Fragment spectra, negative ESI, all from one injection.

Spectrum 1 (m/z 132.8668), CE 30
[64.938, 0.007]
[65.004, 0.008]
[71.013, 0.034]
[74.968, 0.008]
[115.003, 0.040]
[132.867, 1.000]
Not annotated. tR 1.6 min.

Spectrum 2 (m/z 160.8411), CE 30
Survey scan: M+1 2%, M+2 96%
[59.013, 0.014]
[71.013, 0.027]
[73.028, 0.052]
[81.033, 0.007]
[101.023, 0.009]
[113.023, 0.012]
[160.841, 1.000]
No annotation. tR 1.5 min.

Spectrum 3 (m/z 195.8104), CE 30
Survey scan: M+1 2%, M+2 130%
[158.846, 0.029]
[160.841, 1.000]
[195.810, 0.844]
Reads as inorganic or metal-containing ion. tR 1.6 min.

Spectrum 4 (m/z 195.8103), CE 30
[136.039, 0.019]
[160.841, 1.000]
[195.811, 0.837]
Reads as inorganic or metal-containing ion. A better scan would help confirm this. tR 1.5 min.

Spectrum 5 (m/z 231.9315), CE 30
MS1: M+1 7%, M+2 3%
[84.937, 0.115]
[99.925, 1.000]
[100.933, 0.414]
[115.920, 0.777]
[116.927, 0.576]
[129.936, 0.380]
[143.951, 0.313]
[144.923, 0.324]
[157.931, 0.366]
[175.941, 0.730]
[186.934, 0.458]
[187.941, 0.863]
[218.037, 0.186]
Reads as inorganic or metal-containing ion. tR 1.5 min.

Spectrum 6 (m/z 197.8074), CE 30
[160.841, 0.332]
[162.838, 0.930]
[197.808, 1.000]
Reads as inorganic or metal-containing ion. A better scan would help confirm this. tR 1.5 min.

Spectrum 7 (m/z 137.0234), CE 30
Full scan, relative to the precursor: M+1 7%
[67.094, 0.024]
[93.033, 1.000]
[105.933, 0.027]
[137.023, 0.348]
C7H5O3-; most likely C7H6O3 as [M-H]-. No structure assigned. A better scan would help confirm this. tR 1.5 min.
Chance of each structure for C7H6O3 [M-H]-: Salicylic acid, O=C(O)c1ccccc1O, p=0.23; 4-Hydroxybenzoic acid, O=C(O)c1ccc(O)cc1, p=0.12; O=C(O)C1=CC(=CO)C=C1, p=0.07; 3-hydroxybenzoic acid, O=C(O)c1cccc(O)c1, p=0.07; something else, p=0.51
Peak assignments: 137.023 C7H5O3- precursor; 93.033 C6H5O-

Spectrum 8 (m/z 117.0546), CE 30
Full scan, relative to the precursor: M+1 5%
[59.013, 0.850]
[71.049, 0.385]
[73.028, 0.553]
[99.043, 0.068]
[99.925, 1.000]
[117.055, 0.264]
Composition C5H9O3-; not identified further. tR 1.5 min.
Peak assignments: 117.055 C5H9O3- precursor; 99.043 C5H7O2-; 73.028 C3H5O2-; 71.049 C4H7O-; 59.013 C2H3O2-

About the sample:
Sample origin: Arabidopsis thaliana
Instrument: Thermo Q Exactive HF hybrid Orbitrap
Sample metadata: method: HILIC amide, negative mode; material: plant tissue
Dataset: Arabidopsis Nit1 knockout metabolomics
Accession: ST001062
